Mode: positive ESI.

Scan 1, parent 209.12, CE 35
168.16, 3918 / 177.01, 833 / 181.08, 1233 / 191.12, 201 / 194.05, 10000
Ion formula probably C12H17O3+. The call may need more than this one scan. RT 81.2 min.

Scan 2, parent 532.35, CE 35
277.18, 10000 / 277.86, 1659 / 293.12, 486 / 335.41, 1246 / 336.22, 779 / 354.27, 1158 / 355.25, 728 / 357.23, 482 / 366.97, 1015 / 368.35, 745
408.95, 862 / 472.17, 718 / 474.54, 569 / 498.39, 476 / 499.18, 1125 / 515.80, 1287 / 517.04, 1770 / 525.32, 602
Ion formula probably C27H50NO9+. This scan alone may not settle the call. RT 81.0 min.

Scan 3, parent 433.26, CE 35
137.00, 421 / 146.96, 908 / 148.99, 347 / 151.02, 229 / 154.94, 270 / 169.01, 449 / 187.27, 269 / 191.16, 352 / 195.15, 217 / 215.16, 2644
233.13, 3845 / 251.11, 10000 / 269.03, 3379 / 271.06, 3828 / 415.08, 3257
Ion formula C25H37O6+; adduct and structure open. This scan alone may not settle the call. RT 82.6 min.

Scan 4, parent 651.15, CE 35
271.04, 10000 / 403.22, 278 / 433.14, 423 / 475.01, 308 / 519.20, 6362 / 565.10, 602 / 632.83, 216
Ion formula C29H31O17+; adduct and structure open. This scan alone may not settle the call. RT 82.4 min.

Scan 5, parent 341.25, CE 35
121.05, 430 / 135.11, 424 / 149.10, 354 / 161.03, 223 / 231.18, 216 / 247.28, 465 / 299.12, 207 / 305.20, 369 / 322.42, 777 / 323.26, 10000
Ion formula probably C23H33O2+. The call may need more than this one scan. RT 82.3 min.

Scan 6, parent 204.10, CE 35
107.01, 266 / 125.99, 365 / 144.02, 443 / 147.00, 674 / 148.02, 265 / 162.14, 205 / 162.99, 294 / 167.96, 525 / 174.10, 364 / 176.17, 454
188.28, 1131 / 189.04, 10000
Ion formula C12H14NO2+; adduct and structure open. This scan alone may not settle the call. RT 82.6 min.

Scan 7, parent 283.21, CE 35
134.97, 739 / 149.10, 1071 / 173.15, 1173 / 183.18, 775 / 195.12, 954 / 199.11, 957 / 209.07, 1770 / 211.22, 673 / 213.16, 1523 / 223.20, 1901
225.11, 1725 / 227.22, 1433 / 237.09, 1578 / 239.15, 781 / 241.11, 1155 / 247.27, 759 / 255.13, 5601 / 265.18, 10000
Ion formula probably C20H27O+. This scan alone may not settle the call. RT 82.2 min.

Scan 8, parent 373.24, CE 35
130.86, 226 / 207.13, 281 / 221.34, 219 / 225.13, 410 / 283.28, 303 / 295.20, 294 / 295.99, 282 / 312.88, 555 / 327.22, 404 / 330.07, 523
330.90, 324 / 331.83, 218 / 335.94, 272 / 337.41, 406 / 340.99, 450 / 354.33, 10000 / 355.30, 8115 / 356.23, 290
Ion formula C23H33O4+; adduct and structure open. This scan alone may not settle the call. RT 82.4 min.

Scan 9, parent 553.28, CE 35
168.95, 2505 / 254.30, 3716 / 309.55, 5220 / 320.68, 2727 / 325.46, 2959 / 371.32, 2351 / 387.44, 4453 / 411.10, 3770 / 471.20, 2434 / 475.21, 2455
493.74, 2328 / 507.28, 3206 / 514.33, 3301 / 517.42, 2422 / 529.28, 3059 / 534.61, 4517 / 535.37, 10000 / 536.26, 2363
Ion formula probably C27H46KO9+. Another ion of the same compound would help confirm this. RT 81.0 min.

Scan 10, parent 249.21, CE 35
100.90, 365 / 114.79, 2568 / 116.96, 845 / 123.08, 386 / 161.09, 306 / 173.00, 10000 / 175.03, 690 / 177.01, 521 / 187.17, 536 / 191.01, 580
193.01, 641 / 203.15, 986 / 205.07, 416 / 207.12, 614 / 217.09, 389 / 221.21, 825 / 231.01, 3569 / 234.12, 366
Ion formula probably C13H29O4+. The call may need more than this one scan. RT 82.2 min.

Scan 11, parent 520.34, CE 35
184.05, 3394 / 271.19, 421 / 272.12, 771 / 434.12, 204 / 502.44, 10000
Ion formula probably C26H51NO7P+. This scan alone may not settle the call. RT 81.7 min.

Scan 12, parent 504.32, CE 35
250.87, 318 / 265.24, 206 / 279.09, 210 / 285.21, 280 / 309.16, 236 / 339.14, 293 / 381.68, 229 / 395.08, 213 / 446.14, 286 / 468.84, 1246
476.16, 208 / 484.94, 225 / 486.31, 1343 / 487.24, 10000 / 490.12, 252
Ion formula probably C29H47NO4P+. Another ion of the same compound would help confirm this. RT 82.5 min.

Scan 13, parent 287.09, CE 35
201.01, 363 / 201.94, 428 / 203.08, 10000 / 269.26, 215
Ion formula C16H15O5+; adduct and structure open. This scan alone may not settle the call. RT 81.4 min.

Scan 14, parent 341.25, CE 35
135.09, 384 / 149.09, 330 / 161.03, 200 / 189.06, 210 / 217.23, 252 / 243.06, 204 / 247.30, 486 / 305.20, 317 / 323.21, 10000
Ion formula probably C20H37O2S+. This scan alone may not settle the call. RT 81.2 min.

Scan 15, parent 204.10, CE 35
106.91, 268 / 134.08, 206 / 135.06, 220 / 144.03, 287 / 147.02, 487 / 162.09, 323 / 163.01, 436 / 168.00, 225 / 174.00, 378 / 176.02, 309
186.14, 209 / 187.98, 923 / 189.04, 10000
Ion formula probably C12H14NO2+. The call may need more than this one scan. RT 82.1 min.

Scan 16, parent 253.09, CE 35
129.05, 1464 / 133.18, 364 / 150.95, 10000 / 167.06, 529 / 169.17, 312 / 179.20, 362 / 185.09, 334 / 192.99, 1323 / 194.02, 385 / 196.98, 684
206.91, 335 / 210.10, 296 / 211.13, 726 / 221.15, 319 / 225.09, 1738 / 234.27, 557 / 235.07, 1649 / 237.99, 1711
Ion formula probably C16H13O3+. Another ion of the same compound would help confirm this. RT 82.5 min.

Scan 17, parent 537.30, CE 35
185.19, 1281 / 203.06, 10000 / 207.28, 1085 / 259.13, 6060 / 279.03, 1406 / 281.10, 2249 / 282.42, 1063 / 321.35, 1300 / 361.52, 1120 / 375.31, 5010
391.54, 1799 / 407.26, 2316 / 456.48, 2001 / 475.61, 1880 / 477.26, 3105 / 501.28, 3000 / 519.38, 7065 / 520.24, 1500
Ion formula probably C27H46NaO9+. Another ion of the same compound would help confirm this. RT 81.1 min.

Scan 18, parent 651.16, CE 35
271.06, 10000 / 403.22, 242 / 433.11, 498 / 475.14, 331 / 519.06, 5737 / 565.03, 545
Ion formula C29H31O17+; adduct and structure open. This scan alone may not settle the call. RT 81.8 min.

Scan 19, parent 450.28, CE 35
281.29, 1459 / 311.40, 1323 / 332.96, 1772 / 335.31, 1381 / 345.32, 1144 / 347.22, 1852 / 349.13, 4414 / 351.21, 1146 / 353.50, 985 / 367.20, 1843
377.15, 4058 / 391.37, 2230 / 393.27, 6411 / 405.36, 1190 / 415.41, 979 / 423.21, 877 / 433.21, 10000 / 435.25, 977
Ion formula C25H40NO6+; adduct and structure open. Another ion of the same compound would help confirm this. RT 82.7 min.

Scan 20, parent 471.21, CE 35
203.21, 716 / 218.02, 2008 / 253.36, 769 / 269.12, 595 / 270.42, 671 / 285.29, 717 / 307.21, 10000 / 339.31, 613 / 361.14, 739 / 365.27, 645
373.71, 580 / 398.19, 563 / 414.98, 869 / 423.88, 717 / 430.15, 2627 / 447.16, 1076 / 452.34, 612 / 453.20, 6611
Ion formula probably C25H36KO6+. Another ion of the same compound would help confirm this. RT 82.8 min.

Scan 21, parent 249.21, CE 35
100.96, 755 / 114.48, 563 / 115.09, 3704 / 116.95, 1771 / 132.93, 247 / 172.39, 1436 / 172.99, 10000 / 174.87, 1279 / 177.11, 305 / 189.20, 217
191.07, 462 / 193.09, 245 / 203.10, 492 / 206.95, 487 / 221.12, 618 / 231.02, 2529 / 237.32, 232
Ion formula probably C13H29O4+. The call may need more than this one scan. RT 80.9 min.

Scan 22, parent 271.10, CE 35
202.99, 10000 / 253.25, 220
Ion formula probably C16H15O4+. Another ion of the same compound would help confirm this. RT 82.8 min.

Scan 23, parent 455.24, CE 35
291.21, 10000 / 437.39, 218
Ion formula probably C25H36NaO6+. This scan alone may not settle the call. RT 82.8 min.

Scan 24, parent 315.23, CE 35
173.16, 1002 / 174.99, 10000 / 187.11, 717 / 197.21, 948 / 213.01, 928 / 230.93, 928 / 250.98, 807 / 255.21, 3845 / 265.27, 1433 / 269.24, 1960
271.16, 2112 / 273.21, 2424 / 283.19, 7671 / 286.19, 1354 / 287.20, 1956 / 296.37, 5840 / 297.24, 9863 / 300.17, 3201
Ion formula probably C21H31O2+. The call may need more than this one scan. RT 82.1 min.

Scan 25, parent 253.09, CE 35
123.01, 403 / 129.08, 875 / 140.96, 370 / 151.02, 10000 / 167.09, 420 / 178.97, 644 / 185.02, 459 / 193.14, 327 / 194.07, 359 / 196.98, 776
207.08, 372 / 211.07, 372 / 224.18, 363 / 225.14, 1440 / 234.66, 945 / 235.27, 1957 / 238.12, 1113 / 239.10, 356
Ion formula probably C16H13O3+. This scan alone may not settle the call. RT 82.0 min.

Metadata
Listed for the study as a whole: Petroselinum crispum, blank sample
Mass spectrometer: LTQ-FT (Thermo Fisher Scientific)
This injection: tissue: shoot; organism: Petroselinum crispum; cultivar: Paramount; treatment: greenhouse grown, 15N labeled
Title: LC-MS analysis of parsley
Repository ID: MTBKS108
